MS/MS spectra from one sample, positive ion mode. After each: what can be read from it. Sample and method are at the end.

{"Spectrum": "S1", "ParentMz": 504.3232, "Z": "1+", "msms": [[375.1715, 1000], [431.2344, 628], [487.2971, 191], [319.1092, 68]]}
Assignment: Best ion formula, uncertain: C29H47NO4P+. Confidence 0.59. Eluted at 5.2 min.
Candidates for C29H43O4P [M+NH4]+, with the chance of each: 47% CC(C)(C)c1cc2c(c(C(C)(C)C)c1)OP(=O)(O)Oc1c(cc(C(C)(C)C)cc1C(C)(C)C)C2; 53% none of these
Assigned peaks: 319.1092: C17H20O4P+; 375.1715: C21H28O4P+; 431.2344: C25H36O4P+; 487.2971: C29H44O4P+

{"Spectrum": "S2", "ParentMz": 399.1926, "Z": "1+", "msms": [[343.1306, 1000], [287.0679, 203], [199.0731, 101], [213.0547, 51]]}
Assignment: Precursor loses C4H8 to 343.1306. Tentative formulas, best first: C20H32O6P+ 0.49. Eluted at 5.4 min.

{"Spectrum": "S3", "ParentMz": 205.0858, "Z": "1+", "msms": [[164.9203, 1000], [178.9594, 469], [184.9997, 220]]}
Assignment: Likely inorganic or metal-containing ion. This scan alone may not settle the call. Confidence 0.78. Eluted at 5.4 min.

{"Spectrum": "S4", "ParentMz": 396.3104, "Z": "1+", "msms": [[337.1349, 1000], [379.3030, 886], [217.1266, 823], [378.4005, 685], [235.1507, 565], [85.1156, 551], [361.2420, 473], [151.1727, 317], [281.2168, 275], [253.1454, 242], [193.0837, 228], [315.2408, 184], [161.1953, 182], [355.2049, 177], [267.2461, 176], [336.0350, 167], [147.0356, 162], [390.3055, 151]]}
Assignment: Best ion formula, uncertain: C23H42NO4+. Some main peaks are unassigned, so the spectrum may be mixed. Eluted at 5.5 min.

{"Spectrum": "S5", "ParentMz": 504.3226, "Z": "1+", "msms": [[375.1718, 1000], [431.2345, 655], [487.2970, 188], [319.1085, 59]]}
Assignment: Best ion formula, uncertain: C29H47NO4P+. Confidence 0.59. Eluted at 5.7 min.
Candidates for C29H43O4P [M+NH4]+, with the chance of each: 47% CC(C)(C)c1cc2c(c(C(C)(C)C)c1)OP(=O)(O)Oc1c(cc(C(C)(C)C)cc1C(C)(C)C)C2; 53% none of these
Assigned peaks: 319.1085: C17H20O4P+; 375.1718: C21H28O4P+; 431.2345: C25H36O4P+; 487.2970: C29H44O4P+

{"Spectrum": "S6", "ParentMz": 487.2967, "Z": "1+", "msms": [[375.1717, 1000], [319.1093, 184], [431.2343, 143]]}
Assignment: [M+H]+ of C29H43O4P; best candidate, uncertain: CC(C)(C)c1cc2c(c(C(C)(C)C)c1)OP(=O)(O)Oc1c(cc(C(C)(C)C)cc1C(C)(C)C)C2. Likely class: Organic phosphoric acids and derivatives. Confidence 0.54. Eluted at 5.7 min.
Candidates for C29H43O4P [M+H]+, with the chance of each: 54% CC(C)(C)c1cc2c(c(C(C)(C)C)c1)OP(=O)(O)Oc1c(cc(C(C)(C)C)cc1C(C)(C)C)C2; 4% CC(C)(C)c1ccc2c(C(C)(C)C)c1Cc1c(C(C)(C)C)ccc(c1C(C)(C)C)OP(=O)(O)O2; 4% COP1(=O)Oc2c(cc(C(C)(C)C)cc2C(C)(C)C)-c2cc(C(C)(C)C)cc(C(C)(C)C)c2O1; 4% CC(C)(C)c1cc2c(c(C(C)(C)C)c1)Cc1c(cc(C(C)(C)C)cc1C(C)(C)C)OP(=O)(O)O2; 34% none of these
Assigned peaks: 319.1093: C17H20O4P+; 375.1717: C21H28O4P+; 431.2343: C25H36O4P+

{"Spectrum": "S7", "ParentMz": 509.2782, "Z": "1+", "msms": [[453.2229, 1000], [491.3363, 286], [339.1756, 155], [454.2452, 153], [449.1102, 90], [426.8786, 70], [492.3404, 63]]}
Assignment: The ion is C29H43NaO4P+. Another ion of the same compound would help confirm this. Eluted at 5.9 min.

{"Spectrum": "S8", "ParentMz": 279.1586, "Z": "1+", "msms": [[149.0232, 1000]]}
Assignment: C16H23O4+; most likely C16H22O4 as [M+H]+. No structure assigned. This scan alone may not settle the call. Confidence 0.80. Eluted at 6.0 min.
Candidates for C16H22O4 [M+H]+, with the chance of each: 29% Dibutyl phthalate, CCCCOC(=O)c1ccccc1C(=O)OCCCC; 4% Octyl hydrogen phthalate, CCCCCCCCOC(=O)c1ccccc1C(=O)O; 4% Diisobutyl phthalate, CC(C)COC(=O)c1ccccc1C(=O)OCC(C)C; 63% none of these
Assigned peaks: 149.0232: C8H5O3+

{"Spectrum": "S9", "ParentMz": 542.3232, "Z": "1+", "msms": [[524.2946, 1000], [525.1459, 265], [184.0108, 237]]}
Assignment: Best ion formula, uncertain: C28H49NO7P+. This scan alone may not settle the call. Eluted at 6.1 min.

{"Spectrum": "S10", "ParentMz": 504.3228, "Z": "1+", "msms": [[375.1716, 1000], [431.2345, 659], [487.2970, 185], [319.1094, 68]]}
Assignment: Best ion formula, uncertain: C29H47NO4P+. Confidence 0.59. Eluted at 6.1 min.
Candidates for C29H43O4P [M+NH4]+, with the chance of each: 47% CC(C)(C)c1cc2c(c(C(C)(C)C)c1)OP(=O)(O)Oc1c(cc(C(C)(C)C)cc1C(C)(C)C)C2; 53% none of these
Assigned peaks: 319.1094: C17H20O4P+; 375.1716: C21H28O4P+; 431.2345: C25H36O4P+; 487.2970: C29H44O4P+

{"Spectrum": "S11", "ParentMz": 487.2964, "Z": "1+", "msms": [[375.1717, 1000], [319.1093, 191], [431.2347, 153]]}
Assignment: [M+H]+ of C29H43O4P; best candidate, uncertain: CC(C)(C)c1cc2c(c(C(C)(C)C)c1)OP(=O)(O)Oc1c(cc(C(C)(C)C)cc1C(C)(C)C)C2. Likely class: Organic phosphoric acids and derivatives. Confidence 0.54. Eluted at 6.1 min.
Candidates for C29H43O4P [M+H]+, with the chance of each: 54% CC(C)(C)c1cc2c(c(C(C)(C)C)c1)OP(=O)(O)Oc1c(cc(C(C)(C)C)cc1C(C)(C)C)C2; 4% CC(C)(C)c1ccc2c(C(C)(C)C)c1Cc1c(C(C)(C)C)ccc(c1C(C)(C)C)OP(=O)(O)O2; 4% COP1(=O)Oc2c(cc(C(C)(C)C)cc2C(C)(C)C)-c2cc(C(C)(C)C)cc(C(C)(C)C)c2O1; 4% CC(C)(C)c1cc2c(c(C(C)(C)C)c1)Cc1c(cc(C(C)(C)C)cc1C(C)(C)C)OP(=O)(O)O2; 34% none of these
Assigned peaks: 319.1093: C17H20O4P+; 375.1717: C21H28O4P+; 431.2347: C25H36O4P+

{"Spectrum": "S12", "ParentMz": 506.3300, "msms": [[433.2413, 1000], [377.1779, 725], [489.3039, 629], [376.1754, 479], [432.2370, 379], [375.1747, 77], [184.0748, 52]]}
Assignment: Precursor loses NH3 to 489.3039. Eluted at 6.2 min.

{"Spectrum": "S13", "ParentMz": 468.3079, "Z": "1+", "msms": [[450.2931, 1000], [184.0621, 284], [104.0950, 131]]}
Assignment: Best ion formula, uncertain: C22H47NO7P+. This scan alone may not settle the call. Eluted at 6.3 min.

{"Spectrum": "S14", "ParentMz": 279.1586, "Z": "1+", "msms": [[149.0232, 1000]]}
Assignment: Tentatively Dibutyl phthalate, CCCCOC(=O)c1ccccc1C(=O)OCCCC or a related isomer (C16H22O4, [M+H]+). Confidence 0.51. Eluted at 6.3 min.
Candidates for C16H22O4 [M+H]+, with the chance of each: 51% Dibutyl phthalate, CCCCOC(=O)c1ccccc1C(=O)OCCCC; 7% Diisobutyl phthalate, CC(C)COC(=O)c1ccccc1C(=O)OCC(C)C; 5% MEHP, CCCCC(CC)COC(=O)c1ccccc1C(=O)O; 37% none of these
Assigned peaks: 149.0232: C8H5O3+

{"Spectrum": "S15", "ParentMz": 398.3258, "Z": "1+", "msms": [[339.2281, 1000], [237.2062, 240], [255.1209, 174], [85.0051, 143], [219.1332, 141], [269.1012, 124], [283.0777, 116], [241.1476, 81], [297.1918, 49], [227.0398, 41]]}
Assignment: The ion is C23H44NO4+. This scan alone may not settle the call. Some main peaks are unassigned, so the spectrum may be mixed. Eluted at 6.4 min.

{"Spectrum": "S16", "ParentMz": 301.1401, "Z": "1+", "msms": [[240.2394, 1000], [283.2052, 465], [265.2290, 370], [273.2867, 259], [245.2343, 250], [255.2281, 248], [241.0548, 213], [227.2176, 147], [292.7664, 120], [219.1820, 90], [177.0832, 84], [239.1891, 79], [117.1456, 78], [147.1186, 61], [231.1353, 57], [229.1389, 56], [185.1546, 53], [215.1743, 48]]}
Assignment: The ion is C16H22NaO4+. Another ion of the same compound would help confirm this. Some main peaks are unassigned, so the spectrum may be mixed. Eluted at 6.4 min.

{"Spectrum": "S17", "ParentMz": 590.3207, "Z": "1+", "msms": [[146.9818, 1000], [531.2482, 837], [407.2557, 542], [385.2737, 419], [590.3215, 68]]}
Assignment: Probably LPC 22:6, C30H50NO7P, as [M+Na]+. Confidence 0.76. Eluted at 6.4 min.
Assigned peaks: 146.9818: C2H5NaO4P+; 385.2737: C25H37O3+; 531.2482: C27H41NaO7P+; 590.3215: precursor

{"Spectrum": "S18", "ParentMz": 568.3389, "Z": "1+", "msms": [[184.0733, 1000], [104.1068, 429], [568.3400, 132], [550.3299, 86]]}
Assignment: Probably LPC 22:6, C30H50NO7P, as [M+H]+. Confidence 0.84. Eluted at 6.6 min.
Assigned peaks: 104.1068: C5H14NO+; 184.0733: C5H15NO4P+; 550.3299: C30H49NO6P+; 568.3400: precursor

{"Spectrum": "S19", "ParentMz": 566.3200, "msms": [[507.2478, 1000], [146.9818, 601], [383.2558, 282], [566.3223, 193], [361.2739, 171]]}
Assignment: Probably LPC 20:4, C28H50NO7P, as [M+Na]+. Confidence 0.89. Eluted at 6.6 min.
Assigned peaks: 146.9818: C2H5NaO4P+; 361.2739: C23H37O3+; 507.2478: C25H41NaO7P+; 566.3223: precursor

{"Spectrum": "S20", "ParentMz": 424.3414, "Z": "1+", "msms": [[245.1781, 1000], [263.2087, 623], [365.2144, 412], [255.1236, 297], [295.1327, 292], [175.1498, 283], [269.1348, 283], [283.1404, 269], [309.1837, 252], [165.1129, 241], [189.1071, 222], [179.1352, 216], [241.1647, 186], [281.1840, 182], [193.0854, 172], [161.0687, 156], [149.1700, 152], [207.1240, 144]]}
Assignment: Best ion formula, uncertain: C25H46NO4+. This scan alone may not settle the call. Some main peaks are unassigned, so the spectrum may be mixed. Eluted at 6.6 min.

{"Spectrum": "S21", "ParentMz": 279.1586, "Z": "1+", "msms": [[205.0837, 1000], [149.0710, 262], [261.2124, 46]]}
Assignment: The ion is C16H23O4+. This scan alone may not settle the call. Some main peaks are unassigned, so the spectrum may be mixed. Eluted at 6.7 min.

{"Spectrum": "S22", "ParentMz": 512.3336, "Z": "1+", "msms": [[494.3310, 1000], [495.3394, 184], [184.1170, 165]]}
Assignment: Best ion formula, uncertain: C24H51NO8P+. Some main peaks are unassigned, so the spectrum may be mixed. Eluted at 6.8 min.

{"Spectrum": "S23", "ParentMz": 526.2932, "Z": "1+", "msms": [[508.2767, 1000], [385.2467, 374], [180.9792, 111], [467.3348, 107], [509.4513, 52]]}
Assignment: Best ion formula, uncertain: C27H45NO7P+. This scan alone may not settle the call. Eluted at 6.9 min.

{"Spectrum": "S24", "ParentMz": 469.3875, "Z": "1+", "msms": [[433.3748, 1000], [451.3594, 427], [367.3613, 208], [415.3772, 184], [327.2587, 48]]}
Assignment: Best ion formula, uncertain: C28H53O5+. This scan alone may not settle the call. Some main peaks are unassigned, so the spectrum may be mixed. Eluted at 6.9 min.

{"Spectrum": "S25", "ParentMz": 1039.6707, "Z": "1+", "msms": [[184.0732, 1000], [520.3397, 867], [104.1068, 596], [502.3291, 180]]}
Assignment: Best ion formula, uncertain: C52H101N2O14P2+. Confidence 0.84. Eluted at 6.9 min.
Assigned peaks: 104.1068: C5H14NO+; 184.0732: C5H15NO4P+

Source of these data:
Organism or sample type: Homo sapiens
MS platform: LTQ Velos ETD
Study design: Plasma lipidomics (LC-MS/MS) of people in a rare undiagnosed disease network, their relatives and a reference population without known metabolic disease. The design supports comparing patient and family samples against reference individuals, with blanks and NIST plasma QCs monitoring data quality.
Method: LC-MS/MS lipidomics positive mode
Clinical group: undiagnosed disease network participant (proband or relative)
Material: blood plasma
Data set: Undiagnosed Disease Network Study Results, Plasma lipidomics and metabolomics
